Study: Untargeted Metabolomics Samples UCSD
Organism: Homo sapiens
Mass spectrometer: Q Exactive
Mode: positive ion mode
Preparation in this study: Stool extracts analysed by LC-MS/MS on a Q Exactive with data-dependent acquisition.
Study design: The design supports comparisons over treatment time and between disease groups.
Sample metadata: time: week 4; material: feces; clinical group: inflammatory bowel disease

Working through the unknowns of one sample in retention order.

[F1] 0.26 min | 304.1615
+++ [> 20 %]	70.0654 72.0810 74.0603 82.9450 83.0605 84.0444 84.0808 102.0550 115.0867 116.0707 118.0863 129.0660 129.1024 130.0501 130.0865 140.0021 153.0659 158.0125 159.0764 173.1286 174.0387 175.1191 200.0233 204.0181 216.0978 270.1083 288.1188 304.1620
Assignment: Formula candidates: C11H22N5O5+ 0.85. The first would be C11H21N5O5 as [M+H]+. Assuming C11H22N5O5+: main product ions: 216.0978 C8H14N3O4+, 175.1191 C6H15N4O2+, 173.1286 C8H17N2O2+, 159.0764 C6H11N2O3+, 153.0659 C7H9N2O2+, 130.0865 C6H12NO2+, 130.0501 C5H8NO3+, 129.1024 C6H13N2O+, 129.0660 C5H9N2O2+, 118.0863 C5H12NO2+, 116.0707 C5H10NO2+, 115.0867 C5H11N2O+, 102.0550 C4H8NO2+, 84.0808 C5H10N+, 84.0444 C4H6NO+, 83.0605 C4H7N2+, 74.0603 C3H8NO+, 72.0810 C4H10N+, 70.0654 C4H8N+. Precursor loses C5H7NO3 to 175.1191.

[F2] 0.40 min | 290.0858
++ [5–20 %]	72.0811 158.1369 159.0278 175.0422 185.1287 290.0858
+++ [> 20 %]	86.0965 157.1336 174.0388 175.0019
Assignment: Likely formula C10H13N5O4 ([M+Na]+, ion C10H13N5NaO4+).

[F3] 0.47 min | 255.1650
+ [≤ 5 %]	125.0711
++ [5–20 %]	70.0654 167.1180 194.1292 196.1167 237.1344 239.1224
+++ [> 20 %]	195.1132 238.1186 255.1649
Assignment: By mass alone: 70.0654 C4H8N+.

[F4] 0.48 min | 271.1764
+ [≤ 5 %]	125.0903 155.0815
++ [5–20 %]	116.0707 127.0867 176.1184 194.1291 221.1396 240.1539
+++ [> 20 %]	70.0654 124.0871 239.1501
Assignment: Likely formula C12H22N4O3 ([M+H]+, ion C12H23N4O3+). Confidence 0.78.
Peak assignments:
239.1501 = C11H19N4O2+ loss of CH4O
194.1291 = C10H16N3O+ loss of C2H7NO2
176.1184 = C10H14N3+ loss of C2H9NO3
155.0815 = C7H11N2O2+ loss of C5H12N2O
127.0867 = C6H11N2O+ loss of C6H12N2O2
124.0871 = C6H10N3+ loss of C6H13NO3
116.0707 = C5H10NO2+ loss of C7H13N3O
70.0654 = C4H8N+

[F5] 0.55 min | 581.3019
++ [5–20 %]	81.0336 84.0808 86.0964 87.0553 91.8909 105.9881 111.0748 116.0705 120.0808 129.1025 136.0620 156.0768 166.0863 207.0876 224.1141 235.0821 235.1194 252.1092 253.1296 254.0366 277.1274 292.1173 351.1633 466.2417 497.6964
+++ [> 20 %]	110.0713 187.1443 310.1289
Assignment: By mass alone: 156.0768 C6H10N3O2+, 136.0620 C5H6N5+, 129.1025 C6H13N2O+, 120.0808 C8H10N+, 116.0705 C5H10NO2+, 110.0713 C5H8N3+, 87.0553 C3H7N2O+, 86.0964 C5H12N+, 84.0808 C5H10N+, 81.0336 C5H5O+.

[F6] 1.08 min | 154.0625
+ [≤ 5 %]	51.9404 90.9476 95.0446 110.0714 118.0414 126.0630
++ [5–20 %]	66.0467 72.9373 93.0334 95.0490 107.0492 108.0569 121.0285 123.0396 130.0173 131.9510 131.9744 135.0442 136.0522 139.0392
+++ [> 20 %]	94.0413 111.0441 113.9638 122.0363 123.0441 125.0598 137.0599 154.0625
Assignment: Formula candidates: C4H13NO3P+ 0.65. The first would be C4H12NO3P as [M+H]+. Precursor loses H2O to 136.0522, CH4O to 122.0363, C2H4O2 to 94.0413.

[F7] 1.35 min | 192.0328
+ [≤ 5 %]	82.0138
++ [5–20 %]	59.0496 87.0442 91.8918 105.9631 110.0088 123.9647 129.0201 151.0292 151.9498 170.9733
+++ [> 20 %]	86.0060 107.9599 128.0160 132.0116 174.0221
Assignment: Tentative composition C6H10NO4S+. Another ion of the same compound would help confirm this. Confidence 0.76.
Peak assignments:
174.0221 = C6H8NO3S+ loss of H2O
132.0116 = C4H6NO2S+ loss of C2H4O2
128.0160 = C5H6NOS+ loss of CH2O2 + H2O
87.0442 = C4H7O2+ loss of C2H3NO2S
86.0060 = C3H4NS+ loss of C3H6O4
59.0496 = C3H7O+ loss of C3H3NO3S

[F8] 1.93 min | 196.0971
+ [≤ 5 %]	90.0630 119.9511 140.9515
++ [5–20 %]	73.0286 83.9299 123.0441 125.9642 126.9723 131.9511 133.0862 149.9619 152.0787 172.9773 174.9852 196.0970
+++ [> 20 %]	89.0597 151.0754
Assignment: Tentative composition C10H14NO3+. Confidence 0.86.
Peak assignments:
196.0970 = C10H14NO3+ (precursor)
151.0754 = C9H11O2+ loss of CH3NO
123.0441 = C7H7O2+ loss of C3H7NO
89.0597 = C4H9O2+ loss of C6H5NO
73.0286 = C3H5O2+ loss of C7H9NO

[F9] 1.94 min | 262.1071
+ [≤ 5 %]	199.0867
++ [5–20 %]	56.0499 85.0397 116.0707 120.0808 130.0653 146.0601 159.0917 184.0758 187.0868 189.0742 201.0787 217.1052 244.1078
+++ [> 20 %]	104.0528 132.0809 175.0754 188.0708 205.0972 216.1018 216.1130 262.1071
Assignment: Likely formula C14H15NO4 ([M+H]+, ion C14H16NO4+). Confidence 0.79.
Peak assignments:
262.1071 = C14H16NO4+ (precursor)
216.1018 = C13H14NO2+ loss of CH2O2
188.0708 = C11H10NO2+ loss of C3H6O2
184.0758 = C12H10NO+ loss of C2H6O3
175.0754 = C11H11O2+ loss of C3H5NO2
146.0601 = C9H8NO+ loss of C5H8O3
132.0809 = C9H10N+ loss of C5H6O4
130.0653 = C9H8N+ loss of C5H8O4
120.0808 = C8H10N+ loss of C6H6O4
116.0707 = C5H10NO2+ loss of C9H6O2
56.0499 = C3H6N+

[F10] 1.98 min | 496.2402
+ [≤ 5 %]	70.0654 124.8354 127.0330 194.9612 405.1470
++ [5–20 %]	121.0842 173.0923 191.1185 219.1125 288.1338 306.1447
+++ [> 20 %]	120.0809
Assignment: Formula candidates: C22H34N5O8+ 0.13. By mass alone: 173.0923 C7H13N2O3+, 120.0809 C8H10N+.

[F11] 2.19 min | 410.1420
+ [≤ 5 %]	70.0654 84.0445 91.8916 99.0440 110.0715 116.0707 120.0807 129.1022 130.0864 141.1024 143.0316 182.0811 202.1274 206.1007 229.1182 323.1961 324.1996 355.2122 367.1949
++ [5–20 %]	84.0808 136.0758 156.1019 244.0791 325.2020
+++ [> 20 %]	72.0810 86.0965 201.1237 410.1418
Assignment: Formula candidates: C15H20N7O7+ 0.20. By mass alone: 156.1019 C8H14NO2+, 141.1024 C7H13N2O+, 136.0758 C8H10NO+, 130.0864 C6H12NO2+, 129.1022 C6H13N2O+, 120.0807 C8H10N+, 116.0707 C5H10NO2+, 110.0715 C5H8N3+, 99.0440 C5H7O2+, 86.0965 C5H12N+, 84.0808 C5H10N+, 84.0445 C4H6NO+, 72.0810 C4H10N+, 70.0654 C4H8N+.

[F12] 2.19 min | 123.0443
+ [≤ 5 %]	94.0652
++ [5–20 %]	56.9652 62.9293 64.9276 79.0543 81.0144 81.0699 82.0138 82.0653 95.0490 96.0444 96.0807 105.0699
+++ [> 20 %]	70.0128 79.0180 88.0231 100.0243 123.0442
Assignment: Tentative composition C7H7O2+.

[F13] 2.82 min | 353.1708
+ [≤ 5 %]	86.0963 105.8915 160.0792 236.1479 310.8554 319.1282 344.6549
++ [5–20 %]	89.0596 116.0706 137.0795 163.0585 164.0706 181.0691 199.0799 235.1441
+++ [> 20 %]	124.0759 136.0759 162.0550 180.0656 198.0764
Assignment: Formula candidates: C17H25N2O6+ 0.43. By mass alone: 136.0759 C8H10NO+, 124.0759 C7H10NO+, 116.0706 C5H10NO2+, 89.0596 C4H9O2+.

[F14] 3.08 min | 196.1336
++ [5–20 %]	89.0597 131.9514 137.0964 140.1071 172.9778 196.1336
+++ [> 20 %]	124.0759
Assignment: Tentative composition C11H18NO2+. Confidence 0.53.
Peak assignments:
196.1336 = C11H18NO2+ (precursor)
140.1071 = C8H14NO+ loss of C3H4O
137.0964 = C9H13O+ loss of C2H5NO
124.0759 = C7H10NO+ loss of C4H8O

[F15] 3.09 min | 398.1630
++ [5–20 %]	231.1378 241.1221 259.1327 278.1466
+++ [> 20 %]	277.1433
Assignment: Formula candidates: C19H28NO6S+ 0.39.
